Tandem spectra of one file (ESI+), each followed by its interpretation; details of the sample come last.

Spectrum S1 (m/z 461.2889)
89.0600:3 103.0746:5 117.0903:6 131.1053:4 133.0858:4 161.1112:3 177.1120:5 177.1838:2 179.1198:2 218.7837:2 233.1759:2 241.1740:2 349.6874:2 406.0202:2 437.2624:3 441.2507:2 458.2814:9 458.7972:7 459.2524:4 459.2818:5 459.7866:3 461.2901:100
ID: Tentative composition C25H42NaO6+. This spectrum alone may not be enough to confirm it. Observed at 5.7 min.

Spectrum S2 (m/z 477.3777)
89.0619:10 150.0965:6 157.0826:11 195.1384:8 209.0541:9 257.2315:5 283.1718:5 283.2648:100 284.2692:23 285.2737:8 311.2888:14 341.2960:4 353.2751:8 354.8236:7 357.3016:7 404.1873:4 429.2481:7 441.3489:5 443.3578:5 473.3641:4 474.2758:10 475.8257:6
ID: Fragments: 357.3016 C21H41O4+, 283.2648 C18H35O2+, 195.1384 C12H19O2+. Tentative composition C26H53O7+. Observed at 7.7 min.
Chance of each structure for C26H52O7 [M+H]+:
CCCCCCCCCCCCCCCC(=O)OCCOCCOCCOCCOCCO 0.15
none of these 0.85

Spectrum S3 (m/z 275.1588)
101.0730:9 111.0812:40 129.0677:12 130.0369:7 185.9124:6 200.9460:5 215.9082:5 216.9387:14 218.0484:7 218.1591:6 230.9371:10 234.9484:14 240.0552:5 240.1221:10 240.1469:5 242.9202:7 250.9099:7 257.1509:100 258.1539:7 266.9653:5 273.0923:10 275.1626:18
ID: Neutral losses: H2O + NH3 to 240.1221. Likely formula C12H22N2O5 ([M+H]+, ion C12H23N2O5+). Likely class: Carboxylic acids and derivatives. This scan alone may not settle the call. Observed at 2.0 min.
Chance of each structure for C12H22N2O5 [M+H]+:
N(2)-(3-hydroxy-3-methylhexanoyl)-glutamine, CCCC(C)(O)CC(=O)NC(CCC(N)=O)C(=O)O 0.48
none of these 0.52

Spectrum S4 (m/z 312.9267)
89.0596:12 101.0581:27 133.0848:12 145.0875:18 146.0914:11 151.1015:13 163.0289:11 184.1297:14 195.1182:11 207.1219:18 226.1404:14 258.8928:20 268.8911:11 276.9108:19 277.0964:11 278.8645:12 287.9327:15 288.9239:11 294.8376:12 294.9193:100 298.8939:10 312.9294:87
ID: Neutral losses: 3 H2O to 258.8928. Fragments with one fitting formula: 89.0596 C4H9O2+. Observed at 1.8 min.

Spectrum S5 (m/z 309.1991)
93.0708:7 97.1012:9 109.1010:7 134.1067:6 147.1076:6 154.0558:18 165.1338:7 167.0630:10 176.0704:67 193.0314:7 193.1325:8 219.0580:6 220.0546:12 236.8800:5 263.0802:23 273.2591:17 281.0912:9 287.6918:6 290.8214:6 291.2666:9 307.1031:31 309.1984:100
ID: Fragments with one fitting formula: 97.1012 C7H13+, 93.0708 C7H9+. Observed at 7.9 min.

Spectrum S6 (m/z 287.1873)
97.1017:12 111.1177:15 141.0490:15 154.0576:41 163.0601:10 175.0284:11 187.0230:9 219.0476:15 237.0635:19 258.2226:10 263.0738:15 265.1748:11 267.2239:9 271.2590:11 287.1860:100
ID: Fragments with one fitting formula: 111.1177 C8H15+, 97.1017 C7H13+. Observed at 7.9 min.

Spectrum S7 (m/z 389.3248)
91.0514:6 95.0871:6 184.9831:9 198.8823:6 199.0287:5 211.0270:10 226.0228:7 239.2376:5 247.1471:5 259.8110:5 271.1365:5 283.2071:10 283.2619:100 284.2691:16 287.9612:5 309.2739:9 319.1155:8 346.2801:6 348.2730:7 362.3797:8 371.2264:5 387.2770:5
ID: Fragments: 283.2619 C18H35O2+, 239.2376 C16H31O+, 95.0871 C7H11+. Tentative composition C22H45O5+. Observed at 7.7 min.
Chance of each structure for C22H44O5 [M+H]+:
2-[2-(2-hydroxyethoxy)ethoxy]ethyl hexadecanoate, CCCCCCCCCCCCCCCC(=O)OCCOCCOCCO 0.38
2-[[4-propyl-4-(trimethoxymethyl)dodecoxy]methyl]oxirane, CCCCCCCCC(CCC)(CCCOCC1CO1)C(OC)(OC)OC 0.05
none of these 0.57

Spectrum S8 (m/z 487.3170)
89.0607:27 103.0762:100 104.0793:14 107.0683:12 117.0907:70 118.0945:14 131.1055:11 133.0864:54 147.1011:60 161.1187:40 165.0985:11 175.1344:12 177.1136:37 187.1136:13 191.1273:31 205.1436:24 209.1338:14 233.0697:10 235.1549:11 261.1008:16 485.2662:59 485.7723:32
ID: Main product ions: 205.1436 C10H21O4+, 191.1273 C9H19O4+, 161.1187 C8H17O3+, 147.1011 C7H15O3+, 117.0907 C6H13O2+, 103.0762 C5H11O2+. Tentative composition C28H43N2O5+. Observed at 5.4 min.

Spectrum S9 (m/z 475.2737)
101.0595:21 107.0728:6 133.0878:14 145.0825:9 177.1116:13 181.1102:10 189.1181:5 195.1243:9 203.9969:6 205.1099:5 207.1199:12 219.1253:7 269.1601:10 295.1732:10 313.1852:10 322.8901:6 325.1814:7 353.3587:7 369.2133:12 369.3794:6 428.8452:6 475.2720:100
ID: Unknown. Observed at 2.4 min.

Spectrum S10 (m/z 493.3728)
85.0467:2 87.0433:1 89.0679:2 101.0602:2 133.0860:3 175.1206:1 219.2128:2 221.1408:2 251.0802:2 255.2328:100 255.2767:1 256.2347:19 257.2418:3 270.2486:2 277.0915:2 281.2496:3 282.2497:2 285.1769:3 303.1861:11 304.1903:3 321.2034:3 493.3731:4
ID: [M+H]+ of C26H52O8; a weak lead is CCCCCCCCCCCCCC(=O)OCCOCCOCCOCCOCCOCCO or something close to it. Likely class: Fatty Acyls. Observed at 7.0 min.
Chance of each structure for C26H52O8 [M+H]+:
CCCCCCCCCCCCCC(=O)OCCOCCOCCOCCOCCOCCO 0.64
none of these 0.36

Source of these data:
Organism or sample type: Homo sapiens
Instrument: maXis
Material: facial skin swab
Method: C18 reverse phase, ESI positive, maXis
Extract: ethanol-water 1:1
Clinical group: healthy
Data set: Shiseido skin samples
